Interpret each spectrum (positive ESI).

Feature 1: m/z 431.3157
133.099: 3,
147.118: 6,
149.136: 5,
157.101: 3,
159.116: 3,
161.132: 63 "C12H17+",
162.137: 9,
253.195: 17 "C19H25+",
254.116: 6,
254.197: 4,
271.205: 22 "C19H27O+",
272.210: 4,
289.216: 100 "C19H29O2+",
290.221: 18
Call: Ion C27H43O4+, likely [M+H]+ of C27H42O4; structure open. tR 320 s.
Candidates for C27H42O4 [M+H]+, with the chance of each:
  1beta-Hydroxycrabbogenin, C=C1CCC2(OC1)OC1CC3C4CCC5CC(O)CC(O)C5(C)C4CCC3(C)C1C2C 13%
  none of these 87%

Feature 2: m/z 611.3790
91.040: 21,
145.048: 24 "C6H9O4+",
163.059: 16,
253.197: 18,
271.205: 82 "C19H27O+",
272.208: 19,
273.221: 38 "C19H29O+",
289.216: 56 "C19H29O2+",
299.236: 18 "C21H31O+",
395.295: 42,
396.301: 18,
413.306: 100 "C27H41O3+",
414.308: 20,
431.313: 14
Call: Ion C33H55O10+, likely [M+H]+ of C33H54O10; structure open. Likely class: Steroids and steroid derivatives. tR 320 s.

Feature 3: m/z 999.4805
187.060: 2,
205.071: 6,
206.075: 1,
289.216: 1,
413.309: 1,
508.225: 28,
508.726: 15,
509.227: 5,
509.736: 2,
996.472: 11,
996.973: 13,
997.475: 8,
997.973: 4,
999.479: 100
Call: The ion is C47H76NaO21+. This ion alone may not settle the call. tR 324 s.

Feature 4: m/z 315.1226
105.033: 35 "C7H5O+",
105.073: 4,
133.100: 7,
145.103: 5,
147.116: 7 "C11H15+",
149.059: 100 "C9H9O2+",
150.062: 10,
159.117: 13 "C12H15+",
231.028: 11 "C12H7O5+ (loss of C6H12)"
Call: [M+H]+ of C18H18O5; probably Diethylene glycol dibenzoate, O=C(OCCOCCOC(=O)c1ccccc1)c1ccccc1 or a near isomer. tR 338 s.
Candidates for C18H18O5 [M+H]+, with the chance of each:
  Diethylene glycol dibenzoate, O=C(OCCOCCOC(=O)c1ccccc1)c1ccccc1 41%
  none of these 59%

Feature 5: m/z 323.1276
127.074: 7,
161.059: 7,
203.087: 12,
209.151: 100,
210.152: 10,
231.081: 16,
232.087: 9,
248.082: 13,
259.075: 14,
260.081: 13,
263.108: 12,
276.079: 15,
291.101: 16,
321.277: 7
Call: The ion is C20H19O4+. tR 360 s.

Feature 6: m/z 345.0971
231.068: 4,
259.060: 14 "C14H11O5+ (loss of C4H6O2)",
260.068: 3,
287.055: 20 "C15H11O6+ (loss of C3H6O)",
288.060: 4,
301.070: 2,
315.050: 72 "C16H11O7+ (loss of C2H6)",
316.052: 11,
317.054: 2,
329.066: 6 "C17H13O7+ (loss of CH4)",
330.073: 100 "C17H14O7+•",
331.078: 15,
332.078: 3,
345.097: 57 "C18H17O7+ precursor"
Call: [M+H]+ of C18H16O7; probably Pachypodol, COc1cc(O)c2c(=O)c(OC)c(-c3ccc(O)c(OC)c3)oc2c1 or a near isomer. Likely class: Flavonoids. tR 364 s.
Candidates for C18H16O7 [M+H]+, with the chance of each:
  Pachypodol, COc1cc(O)c2c(=O)c(OC)c(-c3ccc(O)c(OC)c3)oc2c1 50%
  Ayanin, COc1cc(O)c2c(=O)c(OC)c(-c3ccc(OC)c(O)c3)oc2c1 11%
  none of these 39%

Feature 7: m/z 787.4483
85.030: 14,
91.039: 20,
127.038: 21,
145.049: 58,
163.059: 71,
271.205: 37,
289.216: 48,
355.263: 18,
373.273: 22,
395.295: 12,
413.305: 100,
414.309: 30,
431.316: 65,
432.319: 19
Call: Fragments with one fitting formula: 91.039 C3H7O3+. tR 372 s.

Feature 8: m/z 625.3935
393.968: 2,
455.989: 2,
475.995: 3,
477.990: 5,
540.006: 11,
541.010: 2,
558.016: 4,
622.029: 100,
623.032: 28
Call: Tentative composition C34H57O10+. The call may need more than this one scan. Much of the strong signal is not assigned to this ion. tR 374 s.

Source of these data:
Source given for the study: food metagenome
MS platform: maXis
Preparation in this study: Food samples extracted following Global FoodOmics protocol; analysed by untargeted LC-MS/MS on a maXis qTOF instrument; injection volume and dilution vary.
Study design: A large collection of diverse food and beverage samples analysed by untargeted LC-MS/MS under the Global FoodOmics protocol. The data are used to build a food chemical inventory and molecular family trees (Qemistree). There is no experimental intervention.
Sample: method: dilution 1x; material: ground cherry
Title: GFOP - subsets - Qemistree
